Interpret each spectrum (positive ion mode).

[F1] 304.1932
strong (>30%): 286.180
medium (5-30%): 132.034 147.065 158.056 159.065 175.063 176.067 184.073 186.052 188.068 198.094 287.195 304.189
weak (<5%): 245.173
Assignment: Best ion formula, uncertain: C18H26NO3+. This scan alone may not settle the call. Retention 241 s.
Peak formulas, by exact mass: 286.180 C18H24NO2+; 188.068 C11H10NO2+

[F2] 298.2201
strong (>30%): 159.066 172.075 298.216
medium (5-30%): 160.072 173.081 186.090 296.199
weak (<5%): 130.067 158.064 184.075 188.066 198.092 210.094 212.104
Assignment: Tentatively CCCCCCCCC=CCc1cc(=O)c2ccccc2[nH]1 or a related isomer (C20H27NO, [M+H]+). Likely class: Quinolines and derivatives. Retention 274 s.
Structure candidates for C20H27NO [M+H]+, most likely first: CCCCCCCCC=CCc1cc(=O)c2ccccc2[nH]1, p=51%; 2-[(E)-dec-1-enyl]-1-methylquinolin-4-one, CCCCCCCCC=Cc1cc(=O)c2ccccc2n1C, p=6%; 2-octyl-1-prop-1-enylquinolin-4-one, CC=Cn1c(CCCCCCCC)cc(=O)c2ccccc21, p=4%; not listed, p=39%
Peak formulas, by exact mass: 298.216 C20H28NO+ precursor; 198.092 C13H12NO+; 186.090 C12H12NO+; 184.075 C12H10NO+; 172.075 C11H10NO+; 130.067 C9H8N+

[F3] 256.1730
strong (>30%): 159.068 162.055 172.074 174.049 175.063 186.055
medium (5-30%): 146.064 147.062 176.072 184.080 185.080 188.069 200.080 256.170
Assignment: Best ion formula, uncertain: C17H22NO+. This scan alone may not settle the call. Some main peaks are unassigned, so the spectrum may be mixed. Retention 242 s.

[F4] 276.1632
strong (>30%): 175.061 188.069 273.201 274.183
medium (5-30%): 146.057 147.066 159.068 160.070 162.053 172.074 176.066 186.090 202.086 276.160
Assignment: Best ion formula, uncertain: C16H22NO3+. This scan alone may not settle the call. Retention 260 s.
Structure candidates, most likely first: 2-heptyl-1,3-dihydroxyquinolin-4-one, CCCCCCCc1c(O)c(=O)c2ccccc2n1O as [M+H]+, p=8%; 1-hydroxy-2-(7-hydroxyheptyl)quinolin-1-ium-4-ol, OCCCCCCCc1cc(O)c2ccccc2[n+]1O as [M+H]+, p=6%; 3-hydroxy-2-(7-hydroxyheptyl)-1H-quinolin-4-one, OCCCCCCCc1nc2ccccc2c(O)c1O as [M+H]+ (in silico), p=6%; not listed, p=80%
Peak formulas, by exact mass: 276.160 C16H22NO3+ precursor; 202.086 C12H12NO2+; 188.069 C11H10NO2+; 186.090 C12H12NO+; 172.074 C11H10NO+; 162.053 C9H8NO2+

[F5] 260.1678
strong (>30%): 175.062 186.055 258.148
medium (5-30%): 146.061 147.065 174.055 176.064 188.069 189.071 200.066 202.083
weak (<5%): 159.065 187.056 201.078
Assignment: Best ion formula, uncertain: C16H22NO2+. This scan alone may not settle the call. Retention 259 s.

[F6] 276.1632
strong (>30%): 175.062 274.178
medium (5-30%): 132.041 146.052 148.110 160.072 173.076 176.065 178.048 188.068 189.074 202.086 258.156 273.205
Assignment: Best ion formula, uncertain: C16H22NO3+. This scan alone may not settle the call. Some main peaks are unassigned, so the spectrum may be mixed. Retention 229 s.

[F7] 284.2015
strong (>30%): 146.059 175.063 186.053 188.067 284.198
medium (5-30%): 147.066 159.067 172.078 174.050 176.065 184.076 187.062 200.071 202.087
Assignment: Reads as calcium adduct ion (CaC13H30N3O+). Retention 277 s.

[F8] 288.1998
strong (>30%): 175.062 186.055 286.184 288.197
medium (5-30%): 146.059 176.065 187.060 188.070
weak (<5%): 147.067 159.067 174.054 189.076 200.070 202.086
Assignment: Reads as calcium adduct ion (CaC17H30N+). Retention 291 s.

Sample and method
Source: Pseudomonas aeruginosa
MS platform: microTOF LC
Preparation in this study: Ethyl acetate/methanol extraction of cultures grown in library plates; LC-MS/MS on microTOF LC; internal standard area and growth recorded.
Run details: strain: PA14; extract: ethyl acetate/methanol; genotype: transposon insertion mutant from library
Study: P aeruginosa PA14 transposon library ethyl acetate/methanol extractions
